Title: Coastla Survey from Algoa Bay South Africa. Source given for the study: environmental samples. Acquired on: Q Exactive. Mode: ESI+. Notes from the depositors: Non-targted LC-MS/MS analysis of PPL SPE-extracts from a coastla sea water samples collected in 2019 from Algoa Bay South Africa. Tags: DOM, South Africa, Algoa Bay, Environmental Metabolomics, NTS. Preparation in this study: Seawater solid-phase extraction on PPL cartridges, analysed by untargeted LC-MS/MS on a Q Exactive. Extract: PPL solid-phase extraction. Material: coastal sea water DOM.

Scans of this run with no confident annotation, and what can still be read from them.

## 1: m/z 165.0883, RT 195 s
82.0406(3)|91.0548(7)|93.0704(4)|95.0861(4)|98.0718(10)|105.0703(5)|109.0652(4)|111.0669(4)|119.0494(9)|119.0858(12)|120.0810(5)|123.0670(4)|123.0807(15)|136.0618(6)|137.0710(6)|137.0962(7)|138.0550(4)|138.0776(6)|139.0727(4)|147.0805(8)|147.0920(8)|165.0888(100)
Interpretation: Ion formula C6H9N6+; adduct and structure open. A better scan would help confirm this.

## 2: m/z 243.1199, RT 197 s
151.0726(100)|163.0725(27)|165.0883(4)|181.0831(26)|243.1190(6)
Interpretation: Best ion formula, uncertain: C8H15N6O3+.
Peak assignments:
m/z 243.1190 C8H15N6O3+ precursor
m/z 181.0831 C6H9N6O+ loss of C2H6O2
m/z 165.0883 C6H9N6+ loss of C2H6O3
m/z 163.0725 C6H7N6+ loss of C2H8O3

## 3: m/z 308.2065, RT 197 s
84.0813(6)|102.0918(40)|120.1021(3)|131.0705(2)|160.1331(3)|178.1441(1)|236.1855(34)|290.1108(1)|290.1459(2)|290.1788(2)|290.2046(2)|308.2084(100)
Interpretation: Best ion formula, uncertain: C14H30NO6+.
Peak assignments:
m/z 308.2084 C14H30NO6+ precursor
m/z 236.1855 C11H26NO4+ loss of C3H4O2
m/z 160.1331 C8H18NO2+
m/z 131.0705 C6H11O3+
m/z 120.1021 C5H14NO2+
m/z 102.0918 C5H12NO+
m/z 84.0813 C5H10N+

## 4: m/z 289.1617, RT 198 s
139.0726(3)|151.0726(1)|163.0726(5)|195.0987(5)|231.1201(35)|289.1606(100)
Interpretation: Best ion formula, uncertain: C12H26NaO6+.
Peak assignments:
m/z 289.1606 C12H26NaO6+ precursor
m/z 231.1201 C9H20NaO5+ loss of C3H6O
m/z 139.0726 C6H12NaO2+

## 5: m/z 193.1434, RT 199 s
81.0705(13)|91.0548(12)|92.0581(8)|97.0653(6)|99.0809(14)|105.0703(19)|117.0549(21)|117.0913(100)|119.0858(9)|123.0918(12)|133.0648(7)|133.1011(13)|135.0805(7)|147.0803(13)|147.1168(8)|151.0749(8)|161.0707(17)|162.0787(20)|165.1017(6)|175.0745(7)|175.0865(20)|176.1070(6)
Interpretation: By mass alone: 123.0918 C7H11N2+, 117.0913 C6H13O2+. Tentative formulas, best first: C9H21O4+ (31% of fragment height).

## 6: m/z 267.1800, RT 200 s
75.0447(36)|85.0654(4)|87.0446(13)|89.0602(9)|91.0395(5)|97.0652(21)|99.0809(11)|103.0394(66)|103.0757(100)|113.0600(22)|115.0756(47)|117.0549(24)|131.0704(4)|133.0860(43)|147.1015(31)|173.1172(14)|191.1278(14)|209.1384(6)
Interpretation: Likely formula C12H26O6 ([M+H]+, ion C12H27O6+).
Peak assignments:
m/z 209.1384 C9H21O5+ loss of C3H6O
m/z 191.1278 C9H19O4+ loss of C3H8O2
m/z 173.1172 C9H17O3+ loss of C3H10O3
m/z 147.1015 C7H15O3+
m/z 133.0860 C6H13O3+
m/z 117.0549 C5H9O3+
m/z 115.0756 C6H11O2+
m/z 113.0600 C6H9O2+
m/z 103.0757 C5H11O2+
m/z 103.0394 C4H7O3+
m/z 99.0809 C6H11O+
m/z 97.0652 C6H9O+
m/z 91.0395 C3H7O3+
m/z 89.0602 C4H9O2+
m/z 87.0446 C4H7O2+
m/z 85.0654 C5H9O+
m/z 75.0447 C3H7O2+
Structure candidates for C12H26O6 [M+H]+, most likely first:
1-[2,3-bis(2-hydroxypropoxy)propoxy]propan-2-ol, CC(O)COCC(COCC(C)O)OCC(C)O: 0.07
3-[2,3-bis(3-hydroxypropoxy)propoxy]propan-1-ol, OCCCOCC(COCCCO)OCCCO: 0.07
something else: 0.86

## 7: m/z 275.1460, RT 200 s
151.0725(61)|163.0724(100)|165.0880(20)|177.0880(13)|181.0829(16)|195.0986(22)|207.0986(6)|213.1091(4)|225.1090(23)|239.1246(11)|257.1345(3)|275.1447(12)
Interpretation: Best ion formula, uncertain: C9H19N6O4+.
Peak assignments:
m/z 275.1447 C9H19N6O4+ precursor
m/z 239.1246 C9H15N6O2+ loss of 2 H2O
m/z 225.1090 C8H13N6O2+ loss of CH6O2
m/z 213.1091 C7H13N6O2+ loss of C2H6O2
m/z 207.0986 C8H11N6O+ loss of CH8O3
m/z 195.0986 C7H11N6O+ loss of C2H8O3
m/z 181.0829 C6H9N6O+ loss of C3H10O3
Structure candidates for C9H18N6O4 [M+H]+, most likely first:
COCN(CO)c1nc(N)nc(N(CO)COC)n1 (in silico): 0.09
COCN(COC)c1nc(N)nc(N(CO)CO)n1: 0.07
COCNc1nc(NCOC)nc(N(CO)CO)n1: 0.04
something else: 0.80

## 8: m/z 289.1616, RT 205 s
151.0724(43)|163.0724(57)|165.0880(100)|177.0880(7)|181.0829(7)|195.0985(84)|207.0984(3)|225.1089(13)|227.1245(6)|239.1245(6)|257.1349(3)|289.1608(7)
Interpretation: Ion formula C12H26NaO6+; adduct and structure open. This ion alone may not settle the call. Much of the strong signal is not assigned to this ion.

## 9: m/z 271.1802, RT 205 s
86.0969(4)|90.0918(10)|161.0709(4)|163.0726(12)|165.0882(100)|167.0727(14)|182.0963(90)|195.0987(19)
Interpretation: [M+H]+ of C17H22N2O; best candidate, uncertain: Doxylamine, CN(C)CCOC(C)(c1ccccc1)c1ccccn1. Much of the strong signal is not assigned to this ion.

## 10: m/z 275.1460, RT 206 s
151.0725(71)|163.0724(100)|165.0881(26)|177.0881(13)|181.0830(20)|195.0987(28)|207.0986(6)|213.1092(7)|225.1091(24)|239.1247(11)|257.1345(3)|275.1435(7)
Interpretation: Best ion formula, uncertain: C9H19N6O4+.
Peak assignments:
m/z 275.1435 C9H19N6O4+ precursor
m/z 239.1247 C9H15N6O2+ loss of 2 H2O
m/z 225.1091 C8H13N6O2+ loss of CH6O2
m/z 213.1092 C7H13N6O2+ loss of C2H6O2
m/z 207.0986 C8H11N6O+ loss of CH8O3
m/z 195.0987 C7H11N6O+ loss of C2H8O3
m/z 181.0830 C6H9N6O+ loss of C3H10O3
m/z 165.0881 C6H9N6+
m/z 163.0724 C6H7N6+
Structure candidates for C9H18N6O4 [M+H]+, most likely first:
COCN(CO)c1nc(N)nc(N(CO)COC)n1 (in silico): 0.09
COCN(COC)c1nc(N)nc(N(CO)CO)n1: 0.07
COCNc1nc(NCOC)nc(N(CO)CO)n1: 0.04
something else: 0.80

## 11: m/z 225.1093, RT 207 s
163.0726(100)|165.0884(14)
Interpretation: Mass differences fit C2H4O2 to 165.0884.

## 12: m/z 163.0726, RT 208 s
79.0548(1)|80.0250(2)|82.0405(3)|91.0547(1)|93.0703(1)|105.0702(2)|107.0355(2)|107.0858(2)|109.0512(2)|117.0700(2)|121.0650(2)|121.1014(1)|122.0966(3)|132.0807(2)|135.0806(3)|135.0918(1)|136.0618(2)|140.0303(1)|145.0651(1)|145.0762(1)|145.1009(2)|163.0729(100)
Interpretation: The ion at 82.0405 would be the monomer if this is a proton-bound dimer. Mass differences fit HCN to 136.0618. By mass alone: 136.0618 C5H6N5+, 121.0650 C8H9O+, 109.0512 C4H5N4+, 107.0858 C8H11+, 107.0355 C4H3N4+, 93.0703 C7H9+, 91.0547 C7H7+. Often a marker: 136.0618 (protonated adenine), 91.0547 (benzyl or tropylium); isomers are possible.

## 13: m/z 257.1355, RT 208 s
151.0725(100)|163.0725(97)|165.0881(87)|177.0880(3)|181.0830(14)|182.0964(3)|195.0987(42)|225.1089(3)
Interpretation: Best ion formula, uncertain: C9H17N6O3+.
Peak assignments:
m/z 195.0987 C7H11N6O+ loss of C2H6O2
m/z 181.0830 C6H9N6O+ loss of C3H8O2
m/z 165.0881 C6H9N6+ loss of C3H8O3
m/z 163.0725 C6H7N6+ loss of C3H10O3
Structure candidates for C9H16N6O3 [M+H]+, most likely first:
COCNc1nc(NCC=O)nc(NCOC)n1: 0.11
N-[4,6-bis(methoxymethylamino)-1,3,5-triazin-2-yl]acetamide, COCNc1nc(NCOC)nc(NC(C)=O)n1: 0.05
something else: 0.84

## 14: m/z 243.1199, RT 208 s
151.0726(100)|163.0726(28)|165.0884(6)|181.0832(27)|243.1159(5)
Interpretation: Best ion formula, uncertain: C8H15N6O3+.
Peak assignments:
m/z 181.0832 C6H9N6O+ loss of C2H6O2
m/z 165.0884 C6H9N6+ loss of C2H6O3
m/z 163.0726 C6H7N6+ loss of C2H8O3

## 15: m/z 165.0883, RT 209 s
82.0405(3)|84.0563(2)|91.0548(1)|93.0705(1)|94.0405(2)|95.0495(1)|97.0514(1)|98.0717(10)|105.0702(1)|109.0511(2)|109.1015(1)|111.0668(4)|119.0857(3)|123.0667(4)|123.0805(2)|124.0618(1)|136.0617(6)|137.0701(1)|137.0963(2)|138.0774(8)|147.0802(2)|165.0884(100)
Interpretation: Best ion formula, uncertain: C6H9N6+.
Peak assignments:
m/z 165.0884 C6H9N6+ precursor
m/z 138.0774 C5H8N5+ loss of HCN
m/z 137.0701 C5H7N5+•
m/z 136.0617 C5H6N5+ loss of CH3N
m/z 123.0667 C5H7N4+ loss of CH2N2
m/z 111.0668 C4H7N4+ loss of C2H2N2
m/z 109.0511 C4H5N4+ loss of C2H4N2
m/z 98.0717 C4H8N3+ loss of C2HN3
m/z 94.0405 C4H4N3+ loss of C2H5N3
m/z 84.0563 C3H6N3+ loss of C3H3N3
m/z 82.0405 C3H4N3+ loss of C3H5N3

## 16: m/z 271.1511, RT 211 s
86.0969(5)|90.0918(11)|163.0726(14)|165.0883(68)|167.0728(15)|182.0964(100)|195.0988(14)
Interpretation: Best ion formula, uncertain: C10H19N6O3+. This ion alone may not settle the call. Much of the strong signal is not assigned to this ion.

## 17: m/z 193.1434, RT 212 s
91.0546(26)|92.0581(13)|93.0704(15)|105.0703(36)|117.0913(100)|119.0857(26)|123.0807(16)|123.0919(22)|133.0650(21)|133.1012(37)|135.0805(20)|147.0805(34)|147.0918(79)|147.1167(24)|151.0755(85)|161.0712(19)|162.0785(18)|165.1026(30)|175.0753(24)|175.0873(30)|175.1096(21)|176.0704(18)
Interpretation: Likely formula C9H20O4 ([M+H]+, ion C9H21O4+).

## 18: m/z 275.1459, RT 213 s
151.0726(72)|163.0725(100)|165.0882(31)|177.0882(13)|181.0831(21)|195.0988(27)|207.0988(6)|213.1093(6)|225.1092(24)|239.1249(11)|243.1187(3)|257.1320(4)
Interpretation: Best ion formula, uncertain: C9H19N6O4+.
Peak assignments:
m/z 239.1249 C9H15N6O2+ loss of 2 H2O
m/z 225.1092 C8H13N6O2+ loss of CH6O2
m/z 213.1093 C7H13N6O2+ loss of C2H6O2
m/z 207.0988 C8H11N6O+ loss of CH8O3
m/z 195.0988 C7H11N6O+ loss of C2H8O3
m/z 181.0831 C6H9N6O+ loss of C3H10O3
m/z 177.0882 C7H9N6+ loss of C2H10O4
m/z 165.0882 C6H9N6+
m/z 163.0725 C6H7N6+
Structure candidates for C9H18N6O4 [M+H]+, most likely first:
COCN(CO)c1nc(N)nc(N(CO)COC)n1 (in silico): 0.09
COCN(COC)c1nc(N)nc(N(CO)CO)n1: 0.07
COCNc1nc(NCOC)nc(N(CO)CO)n1: 0.04
something else: 0.80

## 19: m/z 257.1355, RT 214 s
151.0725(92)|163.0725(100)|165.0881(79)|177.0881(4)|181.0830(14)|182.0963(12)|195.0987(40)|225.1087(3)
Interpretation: Best ion formula, uncertain: C9H17N6O3+.
Peak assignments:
m/z 195.0987 C7H11N6O+ loss of C2H6O2
m/z 181.0830 C6H9N6O+ loss of C3H8O2
m/z 165.0881 C6H9N6+ loss of C3H8O3
m/z 163.0725 C6H7N6+ loss of C3H10O3
Structure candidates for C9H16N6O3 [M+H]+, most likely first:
COCNc1nc(NCC=O)nc(NCOC)n1: 0.11
N-[4,6-bis(methoxymethylamino)-1,3,5-triazin-2-yl]acetamide, COCNc1nc(NCOC)nc(NC(C)=O)n1: 0.05
something else: 0.84

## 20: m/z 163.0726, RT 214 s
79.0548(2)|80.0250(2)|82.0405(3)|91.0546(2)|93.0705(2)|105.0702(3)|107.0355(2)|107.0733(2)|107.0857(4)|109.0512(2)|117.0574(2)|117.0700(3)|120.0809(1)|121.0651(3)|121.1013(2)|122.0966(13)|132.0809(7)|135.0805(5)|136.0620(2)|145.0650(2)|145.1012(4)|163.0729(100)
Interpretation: Mass differences fit HCN to 136.0620. By mass alone: 136.0620 C5H6N5+, 121.0651 C8H9O+, 109.0512 C4H5N4+, 107.0857 C8H11+, 107.0355 C4H3N4+, 91.0546 C7H7+, 82.0405 C3H4N3+.

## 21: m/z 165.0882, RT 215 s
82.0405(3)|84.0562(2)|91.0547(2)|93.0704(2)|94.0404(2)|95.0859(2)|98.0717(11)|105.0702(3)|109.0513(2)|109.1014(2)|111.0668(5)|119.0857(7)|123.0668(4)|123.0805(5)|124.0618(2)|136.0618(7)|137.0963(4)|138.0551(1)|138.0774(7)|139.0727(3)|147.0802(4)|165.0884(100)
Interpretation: Best ion formula, uncertain: C6H9N6+.
Peak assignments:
m/z 165.0884 C6H9N6+ precursor
m/z 138.0774 C5H8N5+ loss of HCN
m/z 136.0618 C5H6N5+ loss of CH3N
m/z 123.0668 C5H7N4+ loss of CH2N2
m/z 111.0668 C4H7N4+ loss of C2H2N2
m/z 109.0513 C4H5N4+ loss of C2H4N2
m/z 98.0717 C4H8N3+ loss of C2HN3
m/z 94.0404 C4H4N3+ loss of C2H5N3
m/z 84.0562 C3H6N3+ loss of C3H3N3
m/z 82.0405 C3H4N3+ loss of C3H5N3

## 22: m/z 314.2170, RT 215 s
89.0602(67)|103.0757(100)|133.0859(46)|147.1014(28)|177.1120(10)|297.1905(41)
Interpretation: Likely hexaethylene glycol monomethyl ether, COCCOCCOCCOCCOCCOCCO (C13H28O7, [M+NH4]+). Likely class: Organooxygen compounds.
Peak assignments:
m/z 297.1905 C13H29O7+ loss of NH3
m/z 147.1014 C7H15O3+
m/z 133.0859 C6H13O3+
m/z 103.0757 C5H11O2+
m/z 89.0602 C4H9O2+
Structure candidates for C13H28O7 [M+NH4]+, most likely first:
hexaethylene glycol monomethyl ether, COCCOCCOCCOCCOCCOCCO: 0.80
something else: 0.20
